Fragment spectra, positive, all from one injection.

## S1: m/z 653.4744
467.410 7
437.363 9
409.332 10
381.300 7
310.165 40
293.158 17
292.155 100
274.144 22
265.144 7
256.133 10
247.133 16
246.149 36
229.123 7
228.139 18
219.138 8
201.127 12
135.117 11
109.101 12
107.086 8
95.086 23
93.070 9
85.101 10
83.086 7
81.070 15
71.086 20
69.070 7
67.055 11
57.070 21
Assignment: Ion formula probably C36H65N2O8+. Confidence 0.70. Observed at 7.2 min.

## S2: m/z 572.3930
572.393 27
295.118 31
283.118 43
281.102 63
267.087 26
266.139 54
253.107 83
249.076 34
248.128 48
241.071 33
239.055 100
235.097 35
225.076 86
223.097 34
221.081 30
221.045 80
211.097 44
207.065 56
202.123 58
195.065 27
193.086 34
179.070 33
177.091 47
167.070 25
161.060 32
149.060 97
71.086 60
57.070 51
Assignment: Formula candidates: C27H59NO9P+ 0.14. Fragments with one fitting formula: 71.086 C5H11+. Observed at 7.3 min.

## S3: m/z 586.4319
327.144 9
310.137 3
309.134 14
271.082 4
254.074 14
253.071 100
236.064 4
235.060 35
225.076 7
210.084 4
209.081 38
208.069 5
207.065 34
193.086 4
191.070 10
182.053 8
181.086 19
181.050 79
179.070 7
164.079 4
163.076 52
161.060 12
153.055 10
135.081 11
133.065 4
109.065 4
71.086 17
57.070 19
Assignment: Ion C32H60NO8+, likely [M+NH4]+ of C32H56O8; structure open. Confidence 0.78. Observed at 7.2 min.

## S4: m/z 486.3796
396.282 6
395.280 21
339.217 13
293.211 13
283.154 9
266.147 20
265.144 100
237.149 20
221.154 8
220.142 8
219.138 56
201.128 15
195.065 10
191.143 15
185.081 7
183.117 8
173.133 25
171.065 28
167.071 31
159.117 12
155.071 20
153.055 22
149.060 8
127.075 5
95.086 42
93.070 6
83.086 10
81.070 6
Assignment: Ion C27H52NO6+, likely [M+NH4]+ of C27H48O6; structure open. Class: Fatty Acyls. Confidence 0.86. Observed at 7.2 min.

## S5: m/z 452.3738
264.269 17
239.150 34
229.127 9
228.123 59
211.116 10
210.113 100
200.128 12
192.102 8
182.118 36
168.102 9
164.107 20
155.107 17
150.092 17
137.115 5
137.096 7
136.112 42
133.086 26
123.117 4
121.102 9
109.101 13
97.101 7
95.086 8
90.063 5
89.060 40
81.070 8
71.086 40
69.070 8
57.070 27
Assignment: Ion formula probably C27H50NO4+. Class: Fatty Acyls. Confidence 0.76. Observed at 7.3 min.

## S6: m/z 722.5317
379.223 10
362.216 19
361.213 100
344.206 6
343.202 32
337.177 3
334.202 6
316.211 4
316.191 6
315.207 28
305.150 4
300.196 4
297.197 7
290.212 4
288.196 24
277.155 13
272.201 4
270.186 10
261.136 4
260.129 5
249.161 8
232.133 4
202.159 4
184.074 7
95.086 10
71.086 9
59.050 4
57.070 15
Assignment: Fragments with one fitting formula: 95.086 C7H11+, 71.086 C5H11+, 57.070 C4H9+. Observed at 7.2 min.

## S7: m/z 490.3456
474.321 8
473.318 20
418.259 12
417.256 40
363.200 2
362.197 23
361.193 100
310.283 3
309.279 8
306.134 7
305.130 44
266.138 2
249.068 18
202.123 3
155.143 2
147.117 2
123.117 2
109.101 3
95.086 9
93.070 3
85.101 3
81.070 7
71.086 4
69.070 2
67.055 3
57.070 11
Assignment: Formula candidates: C30H49ClNO2+ 0.13. Mass differences fit NH3 to 473.318. Fragments with one fitting formula: 95.086 C7H11+, 81.070 C6H9+, 57.070 C4H9+. Observed at 7.2 min.

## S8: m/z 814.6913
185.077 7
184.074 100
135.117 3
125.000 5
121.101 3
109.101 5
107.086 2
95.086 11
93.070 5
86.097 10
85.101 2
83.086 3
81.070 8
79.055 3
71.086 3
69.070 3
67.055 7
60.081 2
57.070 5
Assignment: Fragments with one fitting formula: 109.101 C8H13+, 95.086 C7H11+, 86.097 C5H12N+, 81.070 C6H9+, 67.055 C5H7+. Observed at 7.3 min.

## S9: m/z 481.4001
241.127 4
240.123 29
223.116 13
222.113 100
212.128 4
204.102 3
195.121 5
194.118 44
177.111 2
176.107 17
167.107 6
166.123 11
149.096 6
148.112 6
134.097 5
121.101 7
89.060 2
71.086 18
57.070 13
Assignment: Ion C28H53N2O4+, likely [M+NH4]+ of C28H49NO4; structure open. Confidence 0.80. Observed at 7.2 min.

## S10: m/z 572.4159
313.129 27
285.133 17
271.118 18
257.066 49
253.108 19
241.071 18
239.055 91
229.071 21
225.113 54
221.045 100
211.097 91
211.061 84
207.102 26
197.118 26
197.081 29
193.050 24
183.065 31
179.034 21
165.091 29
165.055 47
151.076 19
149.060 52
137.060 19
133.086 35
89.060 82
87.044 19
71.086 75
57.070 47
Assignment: Ion C31H58NO8+, likely [M+NH4]+ of C31H54O8; structure open. This scan alone may not settle the call. Confidence 0.90. Observed at 7.1 min.

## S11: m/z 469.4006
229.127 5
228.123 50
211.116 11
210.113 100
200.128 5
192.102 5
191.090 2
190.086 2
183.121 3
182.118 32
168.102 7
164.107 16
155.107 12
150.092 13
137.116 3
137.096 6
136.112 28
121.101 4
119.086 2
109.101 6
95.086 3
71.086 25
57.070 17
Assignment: Ion formula probably C27H53N2O4+. This ion alone may not settle the call. Confidence 0.72. Observed at 7.2 min.

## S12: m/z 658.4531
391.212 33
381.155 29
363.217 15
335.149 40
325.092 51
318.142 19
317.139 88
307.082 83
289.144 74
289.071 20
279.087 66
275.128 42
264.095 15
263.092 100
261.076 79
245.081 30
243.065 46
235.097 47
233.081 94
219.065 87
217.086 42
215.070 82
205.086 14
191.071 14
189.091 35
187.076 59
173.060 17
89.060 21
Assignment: Ion formula probably C35H64NO10+. Confidence 0.67. Observed at 7.2 min.

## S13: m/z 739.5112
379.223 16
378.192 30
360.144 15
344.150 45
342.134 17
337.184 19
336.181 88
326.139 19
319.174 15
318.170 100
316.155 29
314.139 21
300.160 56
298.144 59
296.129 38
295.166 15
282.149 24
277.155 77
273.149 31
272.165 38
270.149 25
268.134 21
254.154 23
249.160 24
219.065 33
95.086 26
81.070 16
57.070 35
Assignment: Formula candidates: C40H71N2O10+ 0.52. Fragments with one fitting formula: 95.086 C7H11+, 81.070 C6H9+. Observed at 7.2 min.

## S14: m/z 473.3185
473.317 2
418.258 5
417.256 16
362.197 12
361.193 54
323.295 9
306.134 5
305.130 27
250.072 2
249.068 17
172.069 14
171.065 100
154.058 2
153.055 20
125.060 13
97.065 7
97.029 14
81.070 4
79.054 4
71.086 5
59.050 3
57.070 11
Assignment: Ion formula probably C29H46O3P+. Observed at 7.3 min.

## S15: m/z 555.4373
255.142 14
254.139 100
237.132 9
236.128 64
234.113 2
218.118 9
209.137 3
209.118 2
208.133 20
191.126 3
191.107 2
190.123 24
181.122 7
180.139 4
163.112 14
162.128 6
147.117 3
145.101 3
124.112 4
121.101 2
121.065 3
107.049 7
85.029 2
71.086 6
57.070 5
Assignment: Ion formula probably C31H59N2O6+. Confidence 0.57. Observed at 7.2 min.

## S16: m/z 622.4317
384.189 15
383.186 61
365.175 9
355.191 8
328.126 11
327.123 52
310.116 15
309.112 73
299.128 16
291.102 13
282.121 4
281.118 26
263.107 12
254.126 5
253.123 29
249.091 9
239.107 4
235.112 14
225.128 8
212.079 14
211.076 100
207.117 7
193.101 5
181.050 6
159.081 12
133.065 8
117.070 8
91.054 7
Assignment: Fragments with one fitting formula: 117.070 C9H9+, 91.054 C7H7+. Observed at 7.3 min.

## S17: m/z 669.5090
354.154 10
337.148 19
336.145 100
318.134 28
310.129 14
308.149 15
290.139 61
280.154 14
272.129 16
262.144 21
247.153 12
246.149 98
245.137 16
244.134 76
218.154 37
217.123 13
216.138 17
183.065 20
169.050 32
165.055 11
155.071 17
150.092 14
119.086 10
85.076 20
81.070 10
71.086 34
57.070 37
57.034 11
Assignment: Fragments with one fitting formula: 169.050 C8H9O4+, 155.071 C8H11O3+, 150.092 C9H12NO+, 119.086 C9H11+, 85.076 C4H9N2+, 81.070 C6H9+, 71.086 C5H11+, 57.034 C3H5O+. Observed at 7.1 min.

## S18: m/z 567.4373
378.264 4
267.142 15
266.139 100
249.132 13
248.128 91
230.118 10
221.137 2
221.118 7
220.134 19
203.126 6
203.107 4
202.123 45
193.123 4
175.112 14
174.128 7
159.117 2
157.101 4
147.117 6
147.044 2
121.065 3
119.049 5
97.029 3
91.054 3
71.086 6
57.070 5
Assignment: Ion formula probably C32H59N2O6+. Confidence 0.66. Observed at 7.3 min.

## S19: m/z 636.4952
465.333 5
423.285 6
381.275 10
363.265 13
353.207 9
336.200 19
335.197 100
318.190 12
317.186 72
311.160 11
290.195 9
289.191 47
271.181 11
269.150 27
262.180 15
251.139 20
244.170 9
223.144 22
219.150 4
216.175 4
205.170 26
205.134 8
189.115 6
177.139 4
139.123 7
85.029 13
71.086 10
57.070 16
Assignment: Formula candidates: C36H66N3O6+ 0.36. Fragments with one fitting formula: 139.123 C8H15N2+, 85.029 C4H5O2+, 71.086 C5H11+, 57.070 C4H9+. Observed at 7.2 min.

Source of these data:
Source: Mus musculus
Mass spectrometer: Q Exactive
Study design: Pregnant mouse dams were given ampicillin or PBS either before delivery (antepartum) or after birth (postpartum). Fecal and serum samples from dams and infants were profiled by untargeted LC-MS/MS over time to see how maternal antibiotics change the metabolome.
Method: C18 positive mode DDA Q Exactive
Data set: Maternal Infant Mouse Antibiotics
